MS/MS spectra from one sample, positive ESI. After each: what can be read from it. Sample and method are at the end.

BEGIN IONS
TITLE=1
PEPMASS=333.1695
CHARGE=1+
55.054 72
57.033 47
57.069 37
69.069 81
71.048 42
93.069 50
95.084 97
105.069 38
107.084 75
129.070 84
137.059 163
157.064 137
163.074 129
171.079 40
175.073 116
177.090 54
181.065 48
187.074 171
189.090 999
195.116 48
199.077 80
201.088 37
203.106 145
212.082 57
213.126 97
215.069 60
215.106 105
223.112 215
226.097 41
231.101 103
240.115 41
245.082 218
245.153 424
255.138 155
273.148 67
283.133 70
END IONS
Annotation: Small ions: 129.070 C10H9+, 55.054 C4H7+. Formula candidates: C20H21N4O+ (score 0.49, explains 81%). It comes off at 8.3 min.

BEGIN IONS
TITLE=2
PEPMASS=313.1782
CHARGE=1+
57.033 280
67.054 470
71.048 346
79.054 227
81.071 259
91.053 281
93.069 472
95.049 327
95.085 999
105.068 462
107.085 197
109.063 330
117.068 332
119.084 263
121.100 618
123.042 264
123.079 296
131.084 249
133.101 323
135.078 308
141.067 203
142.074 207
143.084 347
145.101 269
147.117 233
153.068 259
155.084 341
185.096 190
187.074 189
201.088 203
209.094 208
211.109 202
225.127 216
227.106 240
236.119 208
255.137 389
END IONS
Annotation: The ion is C20H25O3+. It comes off at 8.3 min.

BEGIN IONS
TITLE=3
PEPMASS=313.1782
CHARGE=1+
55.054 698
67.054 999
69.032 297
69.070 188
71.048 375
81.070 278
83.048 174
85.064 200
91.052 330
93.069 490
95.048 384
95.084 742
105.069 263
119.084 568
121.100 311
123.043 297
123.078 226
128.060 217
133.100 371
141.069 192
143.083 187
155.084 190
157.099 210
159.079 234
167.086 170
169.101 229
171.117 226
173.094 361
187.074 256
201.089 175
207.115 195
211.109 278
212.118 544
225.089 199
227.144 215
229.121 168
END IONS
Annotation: The ion is C20H25O3+. A better scan would help confirm this. It comes off at 8.3 min.

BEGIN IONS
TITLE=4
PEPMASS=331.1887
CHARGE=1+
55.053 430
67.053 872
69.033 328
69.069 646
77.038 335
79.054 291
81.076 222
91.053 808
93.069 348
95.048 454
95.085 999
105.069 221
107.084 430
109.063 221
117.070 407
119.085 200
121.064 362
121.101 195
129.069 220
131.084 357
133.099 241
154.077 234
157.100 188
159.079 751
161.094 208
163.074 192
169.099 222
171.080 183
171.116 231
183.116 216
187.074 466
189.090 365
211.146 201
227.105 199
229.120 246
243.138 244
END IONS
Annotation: The ion is C20H27O4+. A better scan would help confirm this. It comes off at 8.3 min.

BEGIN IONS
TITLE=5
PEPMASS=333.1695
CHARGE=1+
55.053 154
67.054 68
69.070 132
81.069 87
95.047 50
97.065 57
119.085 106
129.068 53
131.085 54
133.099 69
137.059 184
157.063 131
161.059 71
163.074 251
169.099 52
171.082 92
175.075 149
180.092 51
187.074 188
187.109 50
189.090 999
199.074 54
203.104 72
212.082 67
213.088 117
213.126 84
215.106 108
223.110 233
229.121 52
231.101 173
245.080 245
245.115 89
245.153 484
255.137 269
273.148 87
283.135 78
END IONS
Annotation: Best ion formula, uncertain: C19H25O5+. This spectrum alone may not be enough to confirm it. Estimated probability 0.56. It comes off at 8.3 min.
Peak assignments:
  m/z 55.053 C4H7+
  m/z 67.054 C5H7+
  m/z 69.070 C5H9+
  m/z 81.069 C6H9+
  m/z 97.065 C6H9O+
  m/z 119.085 C9H11+
  m/z 137.059 C8H9O2+ (loss of C11H16O3)
  m/z 161.059 C10H9O2+ (loss of C9H16O3)
  m/z 175.075 C11H11O2+ (loss of C8H14O3)
  m/z 189.090 C12H13O2+ (loss of C7H12O3)
  m/z 231.101 C14H15O3+ (loss of C5H10O2)
  m/z 245.080 C14H13O4+ (loss of C5H12O)
  m/z 255.137 C17H19O2+ (loss of C2H6O3)
  m/z 273.148 C17H21O3+ (loss of C2H4O2)

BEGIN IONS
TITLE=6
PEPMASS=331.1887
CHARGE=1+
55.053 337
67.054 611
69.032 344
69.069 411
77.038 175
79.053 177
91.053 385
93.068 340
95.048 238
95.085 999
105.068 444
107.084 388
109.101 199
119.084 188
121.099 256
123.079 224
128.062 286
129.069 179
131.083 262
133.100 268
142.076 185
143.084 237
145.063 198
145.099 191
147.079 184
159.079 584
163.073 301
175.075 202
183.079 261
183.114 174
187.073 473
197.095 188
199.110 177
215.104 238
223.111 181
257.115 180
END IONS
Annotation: The ion is C20H27O4+. A better scan would help confirm this. It comes off at 8.3 min.

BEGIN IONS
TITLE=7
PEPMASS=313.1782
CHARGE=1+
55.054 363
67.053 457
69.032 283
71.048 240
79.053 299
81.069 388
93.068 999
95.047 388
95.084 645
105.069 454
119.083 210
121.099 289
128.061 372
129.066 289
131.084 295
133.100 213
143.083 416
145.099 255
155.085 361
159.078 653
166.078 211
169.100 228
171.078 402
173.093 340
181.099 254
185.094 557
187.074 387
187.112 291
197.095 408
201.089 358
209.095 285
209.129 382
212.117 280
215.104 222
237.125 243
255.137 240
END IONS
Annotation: Best ion formula, uncertain: C20H25O3+. It comes off at 8.3 min.

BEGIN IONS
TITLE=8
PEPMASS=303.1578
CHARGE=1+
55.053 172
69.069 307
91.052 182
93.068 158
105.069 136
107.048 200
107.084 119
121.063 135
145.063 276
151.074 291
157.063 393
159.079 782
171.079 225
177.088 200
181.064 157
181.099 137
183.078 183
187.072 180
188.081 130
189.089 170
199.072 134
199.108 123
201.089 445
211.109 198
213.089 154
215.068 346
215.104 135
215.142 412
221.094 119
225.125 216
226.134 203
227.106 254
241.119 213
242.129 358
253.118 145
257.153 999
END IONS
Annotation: Losses from the precursor: CH2O2 to 257.153. It comes off at 8.3 min.

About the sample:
Species: Sandwithia guyanensis
Acquired on: 6520 Quadrupole Time-of-Flight LC/MS
Preparation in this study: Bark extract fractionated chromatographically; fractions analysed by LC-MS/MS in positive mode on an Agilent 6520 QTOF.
Sample: fraction: F5; material: bark
Study: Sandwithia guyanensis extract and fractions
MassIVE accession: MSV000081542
